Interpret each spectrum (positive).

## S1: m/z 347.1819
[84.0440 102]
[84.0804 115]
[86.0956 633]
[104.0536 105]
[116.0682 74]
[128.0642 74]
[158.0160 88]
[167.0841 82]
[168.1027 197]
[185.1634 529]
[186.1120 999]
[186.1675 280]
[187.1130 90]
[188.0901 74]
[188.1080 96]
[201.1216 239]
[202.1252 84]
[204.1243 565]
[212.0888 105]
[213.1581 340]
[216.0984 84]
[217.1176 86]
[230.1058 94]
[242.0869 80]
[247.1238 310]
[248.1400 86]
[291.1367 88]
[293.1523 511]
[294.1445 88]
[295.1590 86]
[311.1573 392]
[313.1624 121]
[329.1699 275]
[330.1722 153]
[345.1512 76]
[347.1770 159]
Neutral losses: H2O to 329.1699. By mass alone: 86.0956 C5H12N+, 84.0804 C5H10N+, 84.0440 C4H6NO+. tR 0.7 min.

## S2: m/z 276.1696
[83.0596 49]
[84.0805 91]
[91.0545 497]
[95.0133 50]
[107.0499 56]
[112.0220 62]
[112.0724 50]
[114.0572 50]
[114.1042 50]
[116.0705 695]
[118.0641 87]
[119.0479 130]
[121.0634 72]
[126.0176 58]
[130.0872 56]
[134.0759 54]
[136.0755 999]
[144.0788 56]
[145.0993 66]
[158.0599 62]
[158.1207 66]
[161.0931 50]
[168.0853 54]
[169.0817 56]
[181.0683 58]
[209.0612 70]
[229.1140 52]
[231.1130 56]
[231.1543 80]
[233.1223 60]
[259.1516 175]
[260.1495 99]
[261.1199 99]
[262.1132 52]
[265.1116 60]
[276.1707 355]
Ion C15H22N3O2+, likely [M+H]+ of C15H21N3O2; structure open. tR 0.7 min.
Assigned peaks: 83.0596: C4H7N2+; 84.0805: C5H10N+; 91.0545: C7H7+; 95.0133: C5H3O2+; 116.0705: C5H10NO2+; 118.0641: C8H8N+; 119.0479: C8H7O+; 121.0634: C8H9O+; 136.0755: C8H10NO+; 158.0599: C10H8NO+; 231.1130: C13H15N2O2+ (C2H7N lost); 276.1707: precursor

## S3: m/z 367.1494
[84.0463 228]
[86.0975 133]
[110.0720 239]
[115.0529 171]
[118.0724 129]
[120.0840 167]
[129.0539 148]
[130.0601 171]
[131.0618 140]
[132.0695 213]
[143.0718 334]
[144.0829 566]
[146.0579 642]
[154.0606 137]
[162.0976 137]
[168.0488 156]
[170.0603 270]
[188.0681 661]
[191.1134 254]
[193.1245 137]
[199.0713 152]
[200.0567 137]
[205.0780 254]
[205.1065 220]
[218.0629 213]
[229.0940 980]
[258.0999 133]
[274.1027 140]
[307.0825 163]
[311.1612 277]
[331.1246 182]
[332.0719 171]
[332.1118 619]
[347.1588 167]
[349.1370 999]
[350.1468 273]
Best ion formula, uncertain: C17H23N2O7+. tR 0.8 min.
Assigned peaks: 115.0529: C9H7+; 129.0539: C6H9O3+; 143.0718: C10H9N+•; 168.0488: C4H10NO6+; 170.0603: C11H8NO+; 199.0713: C8H11N2O4+; 200.0567: C11H8N2O2+•; 205.1065: C9H17O5+; 229.0940: C10H15NO5+•; 258.0999: C14H14N2O3+•; 274.1027: C12H18O7+•; 332.1118: C17H18NO6+ (H2O + NH3 lost); 349.1370: C17H21N2O6+ (H2O lost); 350.1468: C17H22N2O6+•
Possible structures for C17H22N2O7 [M+H]+ (probability): O=C(O)C(Cc1c[nH]c2ccccc12)NCC(=O)C(O)C(O)C(O)CO 0.30; N-(1-Deoxy-1-fructosyl)tryptophan, O=C(O)C(Cc1c[nH]c2ccccc12)NCC1(O)OC(CO)C(O)C1O 0.09; other 0.61

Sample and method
Source: Homo sapiens
Acquired on: maXis
Study design: Fecal samples from a twin cohort were analysed by untargeted LC-MS to find non-invasive biomarkers of disease severity in non-alcoholic fatty liver disease. Healthy participants are compared with people with liver cirrhosis.
Clinical group: healthy
Extract: methanol-water (1:1)
Material: feces
Method: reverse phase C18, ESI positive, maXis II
Dataset: twin study
